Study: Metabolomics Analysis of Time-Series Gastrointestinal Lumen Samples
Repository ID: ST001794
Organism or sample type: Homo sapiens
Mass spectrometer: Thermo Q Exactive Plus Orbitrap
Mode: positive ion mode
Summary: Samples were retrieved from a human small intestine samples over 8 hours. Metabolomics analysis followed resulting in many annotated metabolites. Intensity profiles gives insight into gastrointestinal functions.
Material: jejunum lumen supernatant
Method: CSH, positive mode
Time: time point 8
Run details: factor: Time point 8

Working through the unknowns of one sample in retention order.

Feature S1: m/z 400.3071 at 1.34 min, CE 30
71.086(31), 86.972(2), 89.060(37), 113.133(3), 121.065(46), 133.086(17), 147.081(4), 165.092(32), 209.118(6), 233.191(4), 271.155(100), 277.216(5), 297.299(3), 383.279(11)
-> Likely Triton X-45(n=4), CC(C)(C)CC(C)(C)c1ccc(OCCOCCOCCOCCO)cc1 (C22H38O5, [M+NH4]+). Likely class: Benzene and substituted derivatives. Estimated probability 0.78.
Candidates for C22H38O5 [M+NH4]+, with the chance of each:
- Triton X-45(n=4), CC(C)(C)CC(C)(C)c1ccc(OCCOCCOCCOCCO)cc1 (0.78)
- none of these (0.22)
Fragment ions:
- 271.155: C14H23O5+ (piece *c1ccc(OCCOCCOCCOCCO)cc1)
- 209.118: C12H17O3+
- 165.092: C10H13O2+
- 121.065: C8H9O+
- 71.086: C5H11+ (piece *CC(C)(C)C)

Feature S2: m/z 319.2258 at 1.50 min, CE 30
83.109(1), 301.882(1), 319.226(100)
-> The ion is C18H32NaO3+. This ion alone may not settle the call.

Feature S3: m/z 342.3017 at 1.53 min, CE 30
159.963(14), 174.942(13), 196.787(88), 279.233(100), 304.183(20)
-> Best ion formula, uncertain: C20H40NO3+.

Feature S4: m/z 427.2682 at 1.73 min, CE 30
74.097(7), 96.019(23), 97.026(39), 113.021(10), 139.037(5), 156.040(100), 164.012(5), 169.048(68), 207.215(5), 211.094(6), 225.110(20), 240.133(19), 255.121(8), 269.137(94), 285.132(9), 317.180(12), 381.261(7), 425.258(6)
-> Ion C21H40NaO7+, likely [M+Na]+ of C21H40O7; structure open. Estimated probability 0.72.
Fragment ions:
- 285.132: C12H22NaO6+
- 269.137: C12H22NaO5+
- 255.121: C11H20NaO5+
- 225.110: C10H18NaO4+
- 211.094: C9H16NaO4+
- 169.048: C6H10NaO4+
- 139.037: C5H8NaO3+
- 113.021: C3H6NaO3+
- 97.026: C3H6NaO2+

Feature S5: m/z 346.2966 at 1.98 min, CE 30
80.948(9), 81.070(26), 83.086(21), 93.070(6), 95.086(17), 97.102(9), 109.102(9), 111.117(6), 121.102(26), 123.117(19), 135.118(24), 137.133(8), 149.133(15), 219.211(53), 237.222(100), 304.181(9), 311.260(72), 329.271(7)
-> Ion C19H40NO4+, likely [M+NH4]+ of C19H36O4; structure open. Likely class: Glycerolipids. Estimated probability 0.94.
Fragment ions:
- 311.260: C19H35O3+ loss of H2O + NH3
- 237.222: C16H29O+
- 219.211: C16H27+
- 149.133: C11H17+
- 137.133: C10H17+
- 135.118: C10H15+
- 123.117: C9H15+
- 121.102: C9H13+
- 111.117: C8H15+
- 109.102: C8H13+
- 97.102: C7H13+
- 95.086: C7H11+
- 93.070: C7H9+
- 83.086: C6H11+
- 81.070: C6H9+

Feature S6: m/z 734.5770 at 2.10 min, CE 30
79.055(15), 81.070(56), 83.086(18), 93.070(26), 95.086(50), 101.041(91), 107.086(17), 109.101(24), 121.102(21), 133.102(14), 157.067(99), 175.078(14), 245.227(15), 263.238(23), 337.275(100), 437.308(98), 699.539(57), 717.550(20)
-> Neutral losses: NH3 to 717.550, H2O + NH3 to 699.539. Small ions: 133.102 C10H13+, 121.102 C9H13+, 109.101 C8H13+, 107.086 C8H11+, 95.086 C7H11+, 93.070 C7H9+, 83.086 C6H11+, 81.070 C6H9+, 79.055 C6H7+.

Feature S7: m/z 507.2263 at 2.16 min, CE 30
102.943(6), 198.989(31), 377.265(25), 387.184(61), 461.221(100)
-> Neutral losses: CH2O2 to 461.221.

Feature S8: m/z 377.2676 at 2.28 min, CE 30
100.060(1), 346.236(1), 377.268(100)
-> The ion is C21H38NaO4+. This ion alone may not settle the call.

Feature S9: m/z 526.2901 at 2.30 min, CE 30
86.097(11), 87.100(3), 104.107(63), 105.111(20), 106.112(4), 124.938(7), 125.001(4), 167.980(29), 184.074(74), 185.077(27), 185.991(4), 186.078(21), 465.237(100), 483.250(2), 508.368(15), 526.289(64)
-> Small ions: 104.107 C5H14NO+, 86.097 C5H12N+. The spectrum may be mixed.

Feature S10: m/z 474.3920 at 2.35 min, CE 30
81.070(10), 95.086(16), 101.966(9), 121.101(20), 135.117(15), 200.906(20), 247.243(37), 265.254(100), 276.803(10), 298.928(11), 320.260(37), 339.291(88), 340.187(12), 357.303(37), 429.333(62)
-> Neutral losses: C2H7N to 429.333. Candidate ion formulas, none certain: C25H52N3O5+ (score 0.77, explains 62%). Top candidate: [M+H]+ of C25H51N3O5. Under C25H52N3O5+: fragment formulas: 429.333 C23H45N2O5+, 339.291 C21H39O3+, 265.254 C18H33O+, 247.243 C18H31+, 135.117 C10H15+, 121.101 C9H13+, 95.086 C7H11+, 81.070 C6H9+.

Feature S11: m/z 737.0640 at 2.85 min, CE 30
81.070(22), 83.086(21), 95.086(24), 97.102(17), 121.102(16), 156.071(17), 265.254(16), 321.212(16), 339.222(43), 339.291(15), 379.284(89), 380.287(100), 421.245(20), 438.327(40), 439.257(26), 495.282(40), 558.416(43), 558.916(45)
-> Small ions: 121.102 C9H13+, 97.102 C7H13+, 95.086 C7H11+, 83.086 C6H11+, 81.070 C6H9+. The spectrum may be mixed.

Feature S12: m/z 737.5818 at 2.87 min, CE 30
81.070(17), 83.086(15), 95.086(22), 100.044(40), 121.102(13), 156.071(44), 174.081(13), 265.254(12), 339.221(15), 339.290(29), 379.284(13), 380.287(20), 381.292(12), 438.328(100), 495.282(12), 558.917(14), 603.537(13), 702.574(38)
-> Small ions: 121.102 C9H13+, 95.086 C7H11+, 83.086 C6H11+, 81.070 C6H9+. The spectrum may be mixed.

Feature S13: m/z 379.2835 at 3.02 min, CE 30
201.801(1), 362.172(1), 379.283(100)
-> The ion is C21H40NaO4+. This ion alone may not settle the call.

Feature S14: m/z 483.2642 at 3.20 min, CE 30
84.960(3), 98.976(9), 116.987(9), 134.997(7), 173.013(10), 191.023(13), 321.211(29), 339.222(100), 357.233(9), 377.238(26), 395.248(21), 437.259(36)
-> Neutral losses: CH2O2 to 437.259, C6H10O5 to 321.211.

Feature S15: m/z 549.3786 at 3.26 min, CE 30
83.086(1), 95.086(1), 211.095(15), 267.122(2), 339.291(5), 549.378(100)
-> Best ion formula, uncertain: C30H54NaO7+.
Fragment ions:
- 549.378: precursor
- 339.291: C21H39O3+
- 267.122: C12H20NaO5+
- 211.095: C9H16NaO4+
